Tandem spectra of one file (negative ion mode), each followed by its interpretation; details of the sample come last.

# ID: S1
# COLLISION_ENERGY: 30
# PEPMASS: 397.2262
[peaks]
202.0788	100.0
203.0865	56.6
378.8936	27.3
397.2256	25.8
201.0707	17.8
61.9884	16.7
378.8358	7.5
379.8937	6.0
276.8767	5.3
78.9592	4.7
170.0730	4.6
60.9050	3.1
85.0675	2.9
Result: Formula candidates: C20H34N2O4P-, score 0.14. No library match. The spectrum may be mixed. Elutes at 507 s.

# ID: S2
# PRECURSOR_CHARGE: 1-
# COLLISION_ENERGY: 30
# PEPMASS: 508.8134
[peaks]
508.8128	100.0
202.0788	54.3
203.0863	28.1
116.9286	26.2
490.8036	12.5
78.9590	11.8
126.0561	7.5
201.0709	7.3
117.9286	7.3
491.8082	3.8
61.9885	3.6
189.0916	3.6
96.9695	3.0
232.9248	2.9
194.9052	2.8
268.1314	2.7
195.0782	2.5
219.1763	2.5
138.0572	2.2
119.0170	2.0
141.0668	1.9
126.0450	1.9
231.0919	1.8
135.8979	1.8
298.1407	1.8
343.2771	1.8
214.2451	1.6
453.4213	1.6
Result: Losses from the precursor: H2O to 490.8036. No confident formula. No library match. Elutes at 507 s.

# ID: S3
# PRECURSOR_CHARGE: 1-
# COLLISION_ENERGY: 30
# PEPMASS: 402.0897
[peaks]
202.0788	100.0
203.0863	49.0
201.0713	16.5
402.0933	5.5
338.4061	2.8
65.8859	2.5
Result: Formula candidates: C24H17ClNO3-, score 0.10. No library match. Elutes at 507 s.

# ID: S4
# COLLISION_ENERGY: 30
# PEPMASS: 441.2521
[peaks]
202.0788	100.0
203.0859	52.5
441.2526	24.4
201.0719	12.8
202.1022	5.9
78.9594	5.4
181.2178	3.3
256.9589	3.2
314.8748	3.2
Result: Formula candidates: C22H38N2O5P-, score 0.10. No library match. Elutes at 508 s.

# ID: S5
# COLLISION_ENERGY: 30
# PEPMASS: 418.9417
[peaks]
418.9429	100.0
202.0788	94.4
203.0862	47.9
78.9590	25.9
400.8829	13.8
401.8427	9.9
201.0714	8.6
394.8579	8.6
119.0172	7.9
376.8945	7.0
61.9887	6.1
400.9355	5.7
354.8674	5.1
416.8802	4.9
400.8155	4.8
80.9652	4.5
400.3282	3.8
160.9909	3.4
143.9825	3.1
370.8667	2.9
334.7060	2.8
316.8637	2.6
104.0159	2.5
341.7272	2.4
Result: Formula candidates: C18H12BrO3S2-, score 0.19. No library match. The spectrum may be mixed. Elutes at 509 s.

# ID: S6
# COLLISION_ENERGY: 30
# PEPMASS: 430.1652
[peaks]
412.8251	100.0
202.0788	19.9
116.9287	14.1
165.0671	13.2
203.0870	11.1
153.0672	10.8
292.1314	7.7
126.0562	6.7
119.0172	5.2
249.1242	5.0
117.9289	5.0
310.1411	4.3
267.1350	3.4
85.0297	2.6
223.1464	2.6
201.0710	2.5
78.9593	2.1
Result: No confident formula. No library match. The spectrum may be mixed. Elutes at 511 s.

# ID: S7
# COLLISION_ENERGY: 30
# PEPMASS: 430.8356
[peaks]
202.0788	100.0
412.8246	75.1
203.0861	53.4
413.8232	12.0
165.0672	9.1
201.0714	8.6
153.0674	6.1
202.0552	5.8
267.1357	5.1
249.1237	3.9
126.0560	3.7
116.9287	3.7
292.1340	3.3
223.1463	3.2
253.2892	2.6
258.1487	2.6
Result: Losses from the precursor: H2O to 412.8246. No confident formula. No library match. The spectrum may be mixed. Elutes at 511 s.

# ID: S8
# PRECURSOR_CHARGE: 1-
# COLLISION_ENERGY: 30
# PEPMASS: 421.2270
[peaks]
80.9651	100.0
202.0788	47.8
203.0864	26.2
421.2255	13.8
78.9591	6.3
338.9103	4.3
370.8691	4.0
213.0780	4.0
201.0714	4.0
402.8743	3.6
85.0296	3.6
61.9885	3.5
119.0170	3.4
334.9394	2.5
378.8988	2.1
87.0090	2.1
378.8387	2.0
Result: Likely Docusate, CCCCC(CC)COC(=O)CC(C(=O)OCC(CC)CCCC)S(=O)(=O)O or a close isomer (C20H38O7S, [M-H]-). Class: Fatty Acyls. Estimated probability 0.79. Elutes at 512 s.
Chance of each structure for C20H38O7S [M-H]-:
  Docusate, CCCCC(CC)COC(=O)CC(C(=O)OCC(CC)CCCC)S(=O)(=O)O, p=0.28
  1,4-dioctoxy-1,4-dioxobutane-2-sulfonic acid, CCCCCCCCOC(=O)CC(C(=O)OCCCCCCCC)S(=O)(=O)O, p=0.06
  1,4-di(octan-4-yloxy)-1,4-dioxobutane-2-sulfonic acid, CCCCC(CCC)OC(=O)CC(C(=O)OC(CCC)CCCC)S(=O)(=O)O, p=0.05
  2,3-bis(2-ethylhexyl)-2-sulfobutanedioic acid, CCCCC(CC)CC(C(=O)O)C(CC(CC)CCCC)(C(=O)O)S(=O)(=O)O, p=0.04
  1,4-di(octan-3-yloxy)-1,4-dioxobutane-2-sulfonic acid, CCCCCC(CC)OC(=O)CC(C(=O)OC(CC)CCCCC)S(=O)(=O)O, p=0.04
  other, p=0.53
Assigned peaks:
  421.2255 C20H37O7S- (precursor)
  80.9651 HO3S-

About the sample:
MS platform: Thermo Orbitrap Exploris 120
Run type: pooled QC
This injection: chromatography: HILIC; ACQUITY UPLC BEH Amide (150 x 2.1 mm, 1.7 μm); material: Tumor cells
Title: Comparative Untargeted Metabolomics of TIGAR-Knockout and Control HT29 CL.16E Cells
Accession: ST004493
